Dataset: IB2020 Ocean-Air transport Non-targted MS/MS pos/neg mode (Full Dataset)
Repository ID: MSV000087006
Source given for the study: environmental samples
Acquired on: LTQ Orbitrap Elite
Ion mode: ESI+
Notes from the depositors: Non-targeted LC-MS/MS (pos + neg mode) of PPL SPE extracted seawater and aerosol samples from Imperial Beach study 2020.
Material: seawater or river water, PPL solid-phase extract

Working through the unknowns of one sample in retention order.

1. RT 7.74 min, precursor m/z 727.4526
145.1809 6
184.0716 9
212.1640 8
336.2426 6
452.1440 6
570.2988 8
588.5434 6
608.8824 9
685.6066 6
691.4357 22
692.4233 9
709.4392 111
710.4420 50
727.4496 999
C41H63N2O9+; most likely C41H62N2O9 as [M+H]+. No structure assigned. A better scan would help confirm this. Confidence 0.75.
Assigned peaks: 727.4496 C41H63N2O9+ (precursor) | 709.4392 C41H61N2O8+ loss of H2O | 212.1640 C12H22NO2+

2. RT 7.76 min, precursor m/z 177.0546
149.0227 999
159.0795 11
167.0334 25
The ion is C10H9O3+. Confidence 0.97.
Chance of each structure: Monoethyl phthalate, CCOC(=O)c1ccccc1C(=O)O as [M+H-H2O]+, p=0.29 | 3,4-dihydro-2-benzoxepine-1,5-dione, O=C1CCOC(=O)c2ccccc21 as [M+H]+, p=0.07 | other, p=0.64
Assigned peaks: 149.0227 C8H5O3+ loss of C2H4

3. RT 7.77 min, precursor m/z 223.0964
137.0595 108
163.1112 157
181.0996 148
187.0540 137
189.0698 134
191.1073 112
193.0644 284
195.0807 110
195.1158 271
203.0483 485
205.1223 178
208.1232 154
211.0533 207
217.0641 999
The ion is C12H15O4+. A better scan would help confirm this.

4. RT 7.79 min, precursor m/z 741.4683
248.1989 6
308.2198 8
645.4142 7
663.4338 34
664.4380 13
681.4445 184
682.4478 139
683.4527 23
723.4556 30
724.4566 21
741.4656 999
Best ion formula, uncertain: C45H66NaO7+. A better scan would help confirm this. Confidence 0.72.
Assigned peaks: 741.4656 C45H66NaO7+ (precursor) | 723.4556 C45H64NaO6+ loss of H2O | 681.4445 C43H62NaO5+ loss of C2H4O2 | 663.4338 C43H60NaO4+ loss of C2H6O3

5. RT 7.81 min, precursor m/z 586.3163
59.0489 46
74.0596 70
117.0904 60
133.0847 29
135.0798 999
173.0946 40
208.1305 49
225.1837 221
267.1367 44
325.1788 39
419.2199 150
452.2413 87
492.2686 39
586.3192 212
Best ion formula, uncertain: C36H44NO6+. Confidence 0.84.
Assigned peaks: 586.3192 C36H44NO6+ (precursor) | 452.2413 C27H34NO5+ loss of C9H10O | 419.2199 C27H31O4+ loss of C9H13NO2 | 267.1367 C18H19O2+ | 225.1837 C14H25O2+ | 173.0946 C12H13O+ | 135.0798 C9H11O+ | 117.0904 C6H13O2+ | 74.0596 C3H8NO+ | 59.0489 C3H7O+

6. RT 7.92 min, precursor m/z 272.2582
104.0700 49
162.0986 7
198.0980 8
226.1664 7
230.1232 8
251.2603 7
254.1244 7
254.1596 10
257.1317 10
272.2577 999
C16H34NO2+; most likely C16H33NO2 as [M+H]+. No structure assigned.

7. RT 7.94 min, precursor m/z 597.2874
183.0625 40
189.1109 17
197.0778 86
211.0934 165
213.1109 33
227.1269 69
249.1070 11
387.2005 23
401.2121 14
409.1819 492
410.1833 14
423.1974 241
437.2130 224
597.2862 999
Best ion formula, uncertain: C28H46NaO12+.
Assigned peaks: 597.2862 C28H46NaO12+ (precursor) | 437.2130 C21H34NaO8+ loss of C7H12O4 | 423.1974 C20H32NaO8+ loss of C8H14O4 | 409.1819 C19H30NaO8+ loss of C9H16O4 | 387.2005 C19H31O8+ | 227.1269 C12H19O4+ | 213.1109 C11H17O4+ | 211.0934 C9H16NaO4+ | 197.0778 C8H14NaO4+ | 183.0625 C7H12NaO4+

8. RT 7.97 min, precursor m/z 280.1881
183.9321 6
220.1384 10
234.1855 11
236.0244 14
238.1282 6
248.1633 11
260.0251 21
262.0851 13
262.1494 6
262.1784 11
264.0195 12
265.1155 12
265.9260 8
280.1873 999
The ion is C14H27NNaO3+. Another ion of the same compound would help confirm this.

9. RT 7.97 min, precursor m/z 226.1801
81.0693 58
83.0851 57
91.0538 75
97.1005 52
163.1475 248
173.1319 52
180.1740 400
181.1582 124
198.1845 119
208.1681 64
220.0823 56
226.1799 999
The ion is C13H24NO2+. A better scan would help confirm this. Confidence 0.95.
Assigned peaks: 226.1799 C13H24NO2+ (precursor) | 208.1681 C13H22NO+ loss of H2O | 198.1845 C12H24NO+ loss of CO | 181.1582 C12H21O+ loss of CH3NO | 180.1740 C12H22N+ loss of CH2O2 | 173.1319 C13H17+ loss of 2 H2O + NH3 | 163.1475 C12H19+ loss of CH5NO2 | 97.1005 C7H13+ loss of C6H11NO2 | 91.0538 C7H7+ loss of C6H17NO2 | 83.0851 C6H11+ loss of C7H13NO2 | 81.0693 C6H9+ loss of C7H15NO2

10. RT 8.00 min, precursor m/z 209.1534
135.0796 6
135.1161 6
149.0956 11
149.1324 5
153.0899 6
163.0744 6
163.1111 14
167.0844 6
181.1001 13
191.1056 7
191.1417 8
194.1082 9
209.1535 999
C13H21O2+; most likely C13H20O2 as [M+H]+. No structure assigned. Confidence 0.85.
Assigned peaks: 209.1535 C13H21O2+ (precursor) | 191.1417 C13H19O+ loss of H2O | 163.1111 C11H15O+ loss of C2H6O | 153.0899 C9H13O2+ loss of C4H8 | 149.1324 C11H17+ loss of C2H4O2 | 149.0956 C10H13O+ loss of C3H8O | 135.1161 C10H15+ loss of C3H6O2 | 135.0796 C9H11O+ loss of C4H10O

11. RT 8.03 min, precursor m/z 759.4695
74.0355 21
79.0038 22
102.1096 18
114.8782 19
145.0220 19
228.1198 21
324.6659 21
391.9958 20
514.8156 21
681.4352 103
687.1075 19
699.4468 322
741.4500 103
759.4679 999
Best ion formula, uncertain: C42H65N2O10+. What was isolated is the M+2 isotope of that ion.

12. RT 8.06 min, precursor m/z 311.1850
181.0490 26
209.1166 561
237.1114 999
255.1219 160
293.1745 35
C17H27O5+; most likely C17H26O5 as [M+H]+. No structure assigned. Confidence 0.83.
Assigned peaks: 255.1219 C13H19O5+ loss of C4H8 | 237.1114 C13H17O4+ loss of C4H10O | 209.1166 C12H17O3+ loss of C5H10O2

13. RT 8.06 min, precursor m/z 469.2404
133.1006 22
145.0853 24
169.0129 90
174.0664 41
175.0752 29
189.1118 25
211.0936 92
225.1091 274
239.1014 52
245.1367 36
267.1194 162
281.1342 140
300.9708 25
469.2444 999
Low-mass fragments fit 145.0853 C7H13O3+, 133.1006 C10H13+. No confident formula. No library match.

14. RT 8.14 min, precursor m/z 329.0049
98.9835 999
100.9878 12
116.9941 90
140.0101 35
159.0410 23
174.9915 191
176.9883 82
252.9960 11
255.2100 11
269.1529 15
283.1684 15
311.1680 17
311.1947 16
Best ion formula, uncertain: C9H19Cl3O4P+. What was isolated is the M+2 isotope of that ion. Confidence 0.52.

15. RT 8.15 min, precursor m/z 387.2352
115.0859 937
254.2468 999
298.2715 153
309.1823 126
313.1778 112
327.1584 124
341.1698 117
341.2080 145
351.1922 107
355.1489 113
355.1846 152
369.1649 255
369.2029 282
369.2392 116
Best ion formula, uncertain: C18H36NaO7+. Another ion of the same compound would help confirm this.

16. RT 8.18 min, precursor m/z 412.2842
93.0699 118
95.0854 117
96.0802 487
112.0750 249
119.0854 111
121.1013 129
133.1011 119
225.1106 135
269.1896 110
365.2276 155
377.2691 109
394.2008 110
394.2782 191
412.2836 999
C26H38NO3+; most likely C26H37NO3 as [M+H]+. No structure assigned. Confidence 0.75.
Chance of each structure for C26H37NO3 [M+H]+: Dysolenticin J, CC1(C)C(O)CCC2(C)C3CCC4(C)C(C5=CC(=O)NC5=O)CCC4(C)C3=CCC12, p=0.22 | other, p=0.78
Assigned peaks: 412.2836 C26H38NO3+ (precursor) | 377.2691 C26H35NO+• | 269.1896 C19H25O+ loss of C7H13NO2 | 133.1011 C10H13+ | 121.1013 C9H13+ | 119.0854 C9H11+ | 112.0750 C6H10NO+ | 96.0802 C6H10N+ | 95.0854 C7H11+ | 93.0699 C7H9+

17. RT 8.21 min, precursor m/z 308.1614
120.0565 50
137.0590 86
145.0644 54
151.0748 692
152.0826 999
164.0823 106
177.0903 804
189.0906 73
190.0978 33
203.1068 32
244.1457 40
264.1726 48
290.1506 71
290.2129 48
Low-mass fragments fit 151.0748 C9H11O2+. Tentative formulas, best first: C13H27NO5P+ (score 0.15, explains 77%). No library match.

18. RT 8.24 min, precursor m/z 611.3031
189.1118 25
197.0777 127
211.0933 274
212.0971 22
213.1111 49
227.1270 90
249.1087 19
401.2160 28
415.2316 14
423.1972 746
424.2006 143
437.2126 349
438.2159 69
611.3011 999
Best ion formula, uncertain: C29H48NaO12+.
Assigned peaks: 611.3011 C29H48NaO12+ (precursor) | 437.2126 C21H34NaO8+ loss of C8H14O4 | 423.1972 C20H32NaO8+ loss of C9H16O4 | 227.1270 C12H19O4+ | 213.1111 C11H17O4+ | 211.0933 C9H16NaO4+ | 197.0777 C8H14NaO4+

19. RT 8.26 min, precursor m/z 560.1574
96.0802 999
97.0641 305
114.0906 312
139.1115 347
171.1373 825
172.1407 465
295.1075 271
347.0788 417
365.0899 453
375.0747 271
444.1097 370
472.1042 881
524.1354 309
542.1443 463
Neutral losses: H2O to 542.1443, 2 H2O to 524.1354. Low-mass fragments fit 171.1373 C10H19O2+, 139.1115 C9H15O+, 114.0906 C6H12NO+, 97.0641 C6H9O+, 96.0802 C6H10N+. Tentative formulas, best first: C27H30NO10S+ (score 0.20, explains 91%). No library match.

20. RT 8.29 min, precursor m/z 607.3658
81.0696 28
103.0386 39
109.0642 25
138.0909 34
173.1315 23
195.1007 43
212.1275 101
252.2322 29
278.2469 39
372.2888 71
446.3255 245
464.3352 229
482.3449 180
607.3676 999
Low-mass fragments fit 173.1315 C13H17+, 138.0909 C8H12NO+, 109.0642 C7H9O+, 103.0386 C4H7O3+, 81.0696 C6H9+. No confident formula. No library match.

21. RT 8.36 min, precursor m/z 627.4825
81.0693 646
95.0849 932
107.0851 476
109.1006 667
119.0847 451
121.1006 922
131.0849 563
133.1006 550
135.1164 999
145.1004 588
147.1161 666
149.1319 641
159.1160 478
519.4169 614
C36H67O8+; most likely C36H66O8 as [M+H]+. No structure assigned. Confidence 0.82.
Assigned peaks: 159.1160 C12H15+ | 149.1319 C11H17+ | 147.1161 C11H15+ | 145.1004 C11H13+ | 135.1164 C10H15+ | 133.1006 C10H13+ | 131.0849 C10H11+ | 121.1006 C9H13+ | 119.0847 C9H11+ | 109.1006 C8H13+ | 107.0851 C8H11+ | 95.0849 C7H11+ | 81.0693 C6H9+

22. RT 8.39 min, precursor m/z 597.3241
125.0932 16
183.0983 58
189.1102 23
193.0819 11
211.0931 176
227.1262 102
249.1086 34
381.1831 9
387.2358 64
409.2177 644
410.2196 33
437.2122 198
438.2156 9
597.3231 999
Best ion formula, uncertain: C29H50NaO11+.
Assigned peaks: 597.3231 C29H50NaO11+ (precursor) | 437.2122 C21H34NaO8+ loss of C8H16O3 | 409.2177 C20H34NaO7+ loss of C9H16O4 | 387.2358 C20H35O7+ | 249.1086 C12H18NaO4+ | 227.1262 C12H19O4+ | 211.0931 C9H16NaO4+ | 183.0983 C8H16NaO3+

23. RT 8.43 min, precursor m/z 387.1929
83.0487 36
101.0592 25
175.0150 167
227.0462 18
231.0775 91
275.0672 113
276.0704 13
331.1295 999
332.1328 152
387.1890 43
Best ion formula, uncertain: C21H27N2O5+. A better scan would help confirm this.

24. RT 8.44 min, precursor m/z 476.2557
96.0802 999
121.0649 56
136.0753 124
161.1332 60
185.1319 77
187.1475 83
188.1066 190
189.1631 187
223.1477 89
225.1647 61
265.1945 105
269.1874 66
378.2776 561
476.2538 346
Neutral losses: H3PO4 to 378.2776. Low-mass fragments fit 136.0753 C8H10NO+, 96.0802 C6H10N+. No confident formula. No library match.

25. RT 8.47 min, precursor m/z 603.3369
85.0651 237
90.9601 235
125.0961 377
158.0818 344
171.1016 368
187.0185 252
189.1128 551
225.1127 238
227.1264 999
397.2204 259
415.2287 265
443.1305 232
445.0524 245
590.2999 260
Best ion formula, uncertain: C30H51O12+.

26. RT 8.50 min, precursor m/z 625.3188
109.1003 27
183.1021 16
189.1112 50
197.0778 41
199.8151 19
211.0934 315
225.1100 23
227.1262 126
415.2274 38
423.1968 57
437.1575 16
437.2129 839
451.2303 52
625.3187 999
Best ion formula, uncertain: C30H50NaO12+.
Assigned peaks: 625.3187 C30H50NaO12+ (precursor) | 451.2303 C24H35O8+ loss of C6H15NaO4 | 437.2129 C21H34NaO8+ loss of C9H16O4 | 423.1968 C20H32NaO8+ | 415.2274 C19H36NaO8+ | 227.1262 C12H19O4+ | 211.0934 C9H16NaO4+ | 197.0778 C8H14NaO4+ | 189.1112 C9H17O4+

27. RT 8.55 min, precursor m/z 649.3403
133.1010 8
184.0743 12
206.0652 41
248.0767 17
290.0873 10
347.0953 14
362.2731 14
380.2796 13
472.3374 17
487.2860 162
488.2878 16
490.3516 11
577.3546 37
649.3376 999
Best ion formula, uncertain: C29H54NaO14+.
Assigned peaks: 649.3376 C29H54NaO14+ (precursor) | 487.2860 C23H44NaO9+ loss of C6H10O5 | 347.0953 C14H19O10+ | 133.1010 C10H13+

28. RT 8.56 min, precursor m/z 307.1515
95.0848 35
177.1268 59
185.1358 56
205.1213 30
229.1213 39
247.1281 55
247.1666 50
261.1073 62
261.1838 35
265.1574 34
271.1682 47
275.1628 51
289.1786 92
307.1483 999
Best ion formula, uncertain: C15H24NaO5+. Confidence 0.87.
Chance of each structure for C15H24O5 [M+Na]+: Dihydroartemisinin, CC1CCC2C(C)C(O)OC3OC4(C)CCC1C32OO4, p=0.10 | CC1CCC2C(C)(CO)OC3OC4(C)CCC1C32OO4, p=0.05 | CC(=O)OC1CCC(C)(C)C23CCC(C)(OO2)OC13C, p=0.04 | other, p=0.81
Assigned peaks: 307.1483 C15H24NaO5+ (precursor) | 229.1213 C15H17O2+ loss of H7NaO3 | 205.1213 C13H17O2+ loss of C2H7NaO3 | 177.1268 C12H17O+ loss of C3H7NaO4 | 95.0848 C7H11+

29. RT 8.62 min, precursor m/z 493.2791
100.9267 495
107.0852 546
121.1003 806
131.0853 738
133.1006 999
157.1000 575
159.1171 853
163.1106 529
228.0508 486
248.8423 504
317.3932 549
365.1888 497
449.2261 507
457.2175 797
Best ion formula, uncertain: C27H41O8+.
